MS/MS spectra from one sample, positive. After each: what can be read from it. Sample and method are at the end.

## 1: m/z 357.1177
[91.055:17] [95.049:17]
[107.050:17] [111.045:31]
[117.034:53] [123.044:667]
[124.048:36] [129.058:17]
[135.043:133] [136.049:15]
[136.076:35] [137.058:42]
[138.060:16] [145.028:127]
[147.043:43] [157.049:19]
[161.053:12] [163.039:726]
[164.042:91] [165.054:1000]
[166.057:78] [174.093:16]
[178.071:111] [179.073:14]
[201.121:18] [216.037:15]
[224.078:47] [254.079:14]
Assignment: Tentatively O=C(CCc1ccc(O)c(O)c1)OC1CC(O)(C(=O)O)CC(O)C1O or a related isomer (C16H20O9, [M+H]+). (p = 0.51). It comes off at 54 s.
Candidates for C16H20O9 [M+H]+, with the chance of each: 19% O=C(CCc1ccc(O)c(O)c1)OC1CC(O)(C(=O)O)CC(O)C1O; 3% O=C(CCc1ccc(O)c(O)c1)OC1C(O)CC(O)(C(=O)O)CC1O (in silico); 78% none of these

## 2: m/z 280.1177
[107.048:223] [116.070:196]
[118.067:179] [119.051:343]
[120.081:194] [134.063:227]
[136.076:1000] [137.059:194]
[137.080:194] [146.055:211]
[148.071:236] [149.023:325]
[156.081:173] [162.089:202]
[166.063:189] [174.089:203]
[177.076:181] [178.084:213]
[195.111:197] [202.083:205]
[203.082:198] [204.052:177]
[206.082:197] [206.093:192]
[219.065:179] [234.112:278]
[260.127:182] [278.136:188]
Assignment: Ion formula probably C14H18NO5+. It comes off at 38 s.

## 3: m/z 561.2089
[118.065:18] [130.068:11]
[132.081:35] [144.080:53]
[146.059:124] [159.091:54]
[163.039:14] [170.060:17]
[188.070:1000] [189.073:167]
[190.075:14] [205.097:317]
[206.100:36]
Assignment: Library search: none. Formula: undetermined. Fragments with one fitting formula: 159.091 C10H11N2+, 144.080 C10H10N+. It comes off at 63 s.

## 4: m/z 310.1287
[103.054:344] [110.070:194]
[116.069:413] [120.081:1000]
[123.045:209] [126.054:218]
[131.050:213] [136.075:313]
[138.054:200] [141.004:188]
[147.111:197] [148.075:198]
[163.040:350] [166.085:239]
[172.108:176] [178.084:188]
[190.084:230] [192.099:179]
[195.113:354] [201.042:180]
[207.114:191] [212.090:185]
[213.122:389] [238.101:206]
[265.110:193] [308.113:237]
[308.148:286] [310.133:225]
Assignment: Composition C15H20NO6+; not identified further. A better scan would help confirm this. It comes off at 33 s.

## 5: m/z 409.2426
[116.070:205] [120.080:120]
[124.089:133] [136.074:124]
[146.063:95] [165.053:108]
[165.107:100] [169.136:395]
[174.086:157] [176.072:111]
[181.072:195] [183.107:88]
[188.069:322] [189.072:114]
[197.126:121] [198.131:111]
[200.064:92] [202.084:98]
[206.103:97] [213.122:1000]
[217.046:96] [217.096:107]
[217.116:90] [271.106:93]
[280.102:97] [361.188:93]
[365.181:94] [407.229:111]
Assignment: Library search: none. Formula: undetermined. Fragments with one fitting formula: 174.086 C6H12N3O3+, 120.080 C8H10N+, 116.070 C5H10NO2+. It comes off at 62 s.

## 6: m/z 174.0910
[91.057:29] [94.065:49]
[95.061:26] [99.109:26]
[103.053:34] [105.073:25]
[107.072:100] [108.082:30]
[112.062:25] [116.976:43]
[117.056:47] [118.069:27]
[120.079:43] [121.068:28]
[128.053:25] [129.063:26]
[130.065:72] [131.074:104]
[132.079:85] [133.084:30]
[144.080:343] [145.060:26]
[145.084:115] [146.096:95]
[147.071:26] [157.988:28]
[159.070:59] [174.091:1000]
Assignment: Assigned ions: 146.096 C10H12N+, 144.080 C10H10N+, 130.065 C9H8N+, 94.065 C6H8N+. Likely formula C11H11NO ([M+H]+, ion C11H12NO+). Class: Indoles and derivatives. (p = 0.90). It comes off at 42 s.
Candidates for C11H11NO [M+H]+, with the chance of each: 13% Pyroquilon, O=C1CCc2cccc3c2N1CC3; 5% 1,7-dimethyl-1H-indole-3-carbaldehyde, Cc1cccc2c(C=O)cn(C)c12; 5% Cc1ccc2c(c1)CC=CN2C=O (in silico); 77% none of these

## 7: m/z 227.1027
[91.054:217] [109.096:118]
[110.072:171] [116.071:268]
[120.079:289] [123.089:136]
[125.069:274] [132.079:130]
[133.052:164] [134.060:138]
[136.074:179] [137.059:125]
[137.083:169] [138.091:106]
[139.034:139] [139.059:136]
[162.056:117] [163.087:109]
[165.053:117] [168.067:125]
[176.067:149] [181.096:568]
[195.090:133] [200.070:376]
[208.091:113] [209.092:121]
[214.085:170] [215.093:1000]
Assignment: Ion formula probably C10H15N2O4+. It comes off at 36 s.

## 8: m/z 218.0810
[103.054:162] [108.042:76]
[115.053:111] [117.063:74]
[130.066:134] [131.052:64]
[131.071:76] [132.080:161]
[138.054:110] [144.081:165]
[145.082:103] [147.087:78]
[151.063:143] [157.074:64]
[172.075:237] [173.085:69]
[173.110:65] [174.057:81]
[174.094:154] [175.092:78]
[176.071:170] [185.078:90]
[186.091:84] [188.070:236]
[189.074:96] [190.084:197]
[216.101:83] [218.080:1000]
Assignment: Likely formula C12H11NO3 ([M+H]+, ion C12H12NO3+). It comes off at 41 s.

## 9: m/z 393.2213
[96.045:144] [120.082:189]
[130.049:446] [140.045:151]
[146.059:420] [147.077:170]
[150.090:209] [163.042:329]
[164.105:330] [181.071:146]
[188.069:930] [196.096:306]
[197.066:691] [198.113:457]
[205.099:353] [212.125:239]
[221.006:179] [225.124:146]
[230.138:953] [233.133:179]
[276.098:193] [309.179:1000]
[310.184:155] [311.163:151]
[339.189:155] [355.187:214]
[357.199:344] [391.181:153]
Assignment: Likely formula C17H32N2O8 ([M+H]+, ion C17H33N2O8+). Class: Carboxylic acids and derivatives. A better scan would help confirm this. (p = 0.82). It comes off at 58 s.

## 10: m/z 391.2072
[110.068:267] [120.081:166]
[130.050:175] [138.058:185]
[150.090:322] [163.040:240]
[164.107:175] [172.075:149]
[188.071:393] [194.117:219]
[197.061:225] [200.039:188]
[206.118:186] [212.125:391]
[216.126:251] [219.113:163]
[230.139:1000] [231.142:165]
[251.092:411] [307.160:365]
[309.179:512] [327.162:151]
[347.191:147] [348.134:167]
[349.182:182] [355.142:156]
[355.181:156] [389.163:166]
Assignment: Likely formula C17H30N2O8 ([M+H]+, ion C17H31N2O8+). A better scan would help confirm this. (p = 0.75). It comes off at 70 s.
Candidates for C17H30N2O8 [M+H]+, with the chance of each: 10% CC(C)CC(NCC(=O)C(O)C(O)C(O)CO)C(=O)N1CCCC1C(=O)O (in silico); 90% none of these

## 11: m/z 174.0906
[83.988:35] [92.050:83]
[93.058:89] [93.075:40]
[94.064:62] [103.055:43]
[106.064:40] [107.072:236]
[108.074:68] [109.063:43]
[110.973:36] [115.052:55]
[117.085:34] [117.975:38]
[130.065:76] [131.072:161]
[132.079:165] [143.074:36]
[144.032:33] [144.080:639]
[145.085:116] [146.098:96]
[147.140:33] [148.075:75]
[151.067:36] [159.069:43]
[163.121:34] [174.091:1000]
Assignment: Composition C11H12NO+; not identified further. A better scan would help confirm this. (p = 0.98). It comes off at 37 s.
Candidates for C11H11NO [M+H]+, with the chance of each: 9% Pyroquilon, O=C1CCc2cccc3c2N1CC3; 3% 2-(3-methyl-1H-indol-2-yl)acetaldehyde, Cc1c(CC=O)[nH]c2ccccc12; 3% 2-(6-methyl-1H-indol-3-yl)acetaldehyde, Cc1ccc2c(CC=O)c[nH]c2c1; 85% none of these

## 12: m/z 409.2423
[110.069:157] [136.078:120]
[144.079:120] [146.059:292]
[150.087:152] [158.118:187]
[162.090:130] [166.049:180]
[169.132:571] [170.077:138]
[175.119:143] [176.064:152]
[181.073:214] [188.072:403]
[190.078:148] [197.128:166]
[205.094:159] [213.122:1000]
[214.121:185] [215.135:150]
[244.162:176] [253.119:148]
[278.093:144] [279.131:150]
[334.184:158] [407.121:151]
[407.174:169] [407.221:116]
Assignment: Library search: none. Formula: undetermined. Fragments with one fitting formula: 158.118 C8H16NO2+. It comes off at 65 s.

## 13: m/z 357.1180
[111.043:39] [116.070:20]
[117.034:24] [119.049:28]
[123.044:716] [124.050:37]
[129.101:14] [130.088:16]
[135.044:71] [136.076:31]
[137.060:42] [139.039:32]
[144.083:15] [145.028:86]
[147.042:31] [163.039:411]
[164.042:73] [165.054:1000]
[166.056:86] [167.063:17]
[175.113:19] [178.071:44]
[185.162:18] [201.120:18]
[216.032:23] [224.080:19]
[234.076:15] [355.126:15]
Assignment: Fragments: 165.054 C9H9O3+, 163.039 C9H7O3+, 145.028 C9H5O2+, 123.044 C7H7O2+. Tentatively O=C(CCc1ccc(O)c(O)c1)OC1CC(O)(C(=O)O)CC(O)C1O or a related isomer (C16H20O9, [M+H]+). Class: Organooxygen compounds. (p = 0.51). It comes off at 45 s.
Candidates for C16H20O9 [M+H]+, with the chance of each: 19% O=C(CCc1ccc(O)c(O)c1)OC1CC(O)(C(=O)O)CC(O)C1O; 3% O=C(CCc1ccc(O)c(O)c1)OC1C(O)CC(O)(C(=O)O)CC1O (in silico); 78% none of these

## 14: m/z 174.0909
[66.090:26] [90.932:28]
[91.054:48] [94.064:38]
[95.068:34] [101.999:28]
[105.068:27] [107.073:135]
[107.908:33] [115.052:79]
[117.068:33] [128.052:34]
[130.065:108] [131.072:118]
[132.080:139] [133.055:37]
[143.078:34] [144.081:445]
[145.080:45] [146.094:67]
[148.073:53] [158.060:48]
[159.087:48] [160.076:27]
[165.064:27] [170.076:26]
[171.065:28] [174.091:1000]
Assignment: Likely formula C11H11NO ([M+H]+, ion C11H12NO+). (p = 0.70). It comes off at 36 s.
Candidates for C11H11NO [M+H]+, with the chance of each: 5% Pyroquilon, O=C1CCc2cccc3c2N1CC3; 3% 2-(3-methyl-1H-indol-2-yl)acetaldehyde, Cc1c(CC=O)[nH]c2ccccc12; 3% 2-(6-methyl-1H-indol-3-yl)acetaldehyde, Cc1ccc2c(CC=O)c[nH]c2c1; 89% none of these

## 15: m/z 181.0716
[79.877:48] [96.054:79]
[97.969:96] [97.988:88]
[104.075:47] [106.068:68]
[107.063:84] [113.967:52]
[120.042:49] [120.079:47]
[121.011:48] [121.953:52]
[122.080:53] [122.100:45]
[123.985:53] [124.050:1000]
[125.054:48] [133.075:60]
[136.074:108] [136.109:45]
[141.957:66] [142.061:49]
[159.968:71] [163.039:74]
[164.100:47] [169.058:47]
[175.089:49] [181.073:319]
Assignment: Fragment formulas: 142.061 C5H8N3O2+, 124.050 C5H6N3O+. Tentatively Theophylline, Cn1c(=O)c2[nH]cnc2n(C)c1=O (C7H8N4O2, [M+H]+). (p = 0.56). It comes off at 68 s.
Candidates for C7H8N4O2 [M+H]+, with the chance of each: 56% Theophylline, Cn1c(=O)c2[nH]cnc2n(C)c1=O; 18% Cn1c2ncnc-2c(O)n(C)c1=O; 10% Paraxanthine, Cn1c(O)nc2ncn(C)c2c1=O; 16% none of these

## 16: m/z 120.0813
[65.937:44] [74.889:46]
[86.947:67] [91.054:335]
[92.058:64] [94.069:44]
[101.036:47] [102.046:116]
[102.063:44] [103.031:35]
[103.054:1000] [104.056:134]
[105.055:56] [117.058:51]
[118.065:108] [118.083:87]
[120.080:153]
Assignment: Ion formula probably C8H10N+. A better scan would help confirm this. (p = 0.89). It comes off at 34 s.

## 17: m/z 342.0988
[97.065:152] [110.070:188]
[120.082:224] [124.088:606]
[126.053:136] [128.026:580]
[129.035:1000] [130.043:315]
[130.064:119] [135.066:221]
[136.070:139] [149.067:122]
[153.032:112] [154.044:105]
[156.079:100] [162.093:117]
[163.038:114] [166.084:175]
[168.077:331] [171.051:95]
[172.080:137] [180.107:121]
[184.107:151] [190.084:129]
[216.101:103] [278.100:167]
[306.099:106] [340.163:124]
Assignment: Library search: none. Formula: undetermined. Fragments with one fitting formula: 130.064 C9H8N+. It comes off at 35 s.

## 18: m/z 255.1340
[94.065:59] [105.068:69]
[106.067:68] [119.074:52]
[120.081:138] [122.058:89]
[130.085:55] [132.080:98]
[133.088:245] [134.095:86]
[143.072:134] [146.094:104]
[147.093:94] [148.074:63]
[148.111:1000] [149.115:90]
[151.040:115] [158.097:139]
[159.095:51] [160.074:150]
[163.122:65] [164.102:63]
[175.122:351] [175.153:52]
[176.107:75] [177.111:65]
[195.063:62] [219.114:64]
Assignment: Peaks explained: 175.122 C11H15N2+, 160.074 C10H10NO+, 148.111 C10H14N+. Likely formula C12H18N2O4 ([M+H]+, ion C12H19N2O4+). (p = 0.86). It comes off at 49 s.
Candidates for C12H18N2O4 [M+H]+, with the chance of each: 30% pyrraline, NC(CCCCn1c(C=O)ccc1CO)C(=O)O; 70% none of these

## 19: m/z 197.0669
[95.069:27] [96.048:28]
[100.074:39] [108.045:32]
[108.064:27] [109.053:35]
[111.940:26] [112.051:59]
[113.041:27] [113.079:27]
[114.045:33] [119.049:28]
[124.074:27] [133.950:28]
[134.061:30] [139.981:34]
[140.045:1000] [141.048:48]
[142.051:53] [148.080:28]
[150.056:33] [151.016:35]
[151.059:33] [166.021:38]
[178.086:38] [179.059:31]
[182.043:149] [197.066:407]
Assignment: Tentatively 1,7-dimethyluric acid, Cn1c(=O)[nH]c2[nH]c(=O)n(C)c2c1=O (C7H8N4O3, [M+H]+). Class: Imidazopyrimidines. (p = 0.56). It comes off at 48 s.
Candidates for C7H8N4O3 [M+H]+, with the chance of each: 56% 1,7-dimethyluric acid, Cn1c(=O)[nH]c2[nH]c(=O)n(C)c2c1=O; 14% 1,9-dimethyluric acid, Cn1c(=O)[nH]c2c([nH]c(=O)n2C)c1=O; 3% 8-(hydroxymethyl)-1-methyl-3,7-dihydropurine-2,6-dione, Cn1c(=O)[nH]c2nc(CO)[nH]c2c1=O; 27% none of these

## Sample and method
Organisms in the study include: Homo sapiens, Rattus norvegicus
Instrument: maXis
Preparation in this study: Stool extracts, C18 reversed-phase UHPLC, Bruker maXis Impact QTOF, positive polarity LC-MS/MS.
Material: stool
Method: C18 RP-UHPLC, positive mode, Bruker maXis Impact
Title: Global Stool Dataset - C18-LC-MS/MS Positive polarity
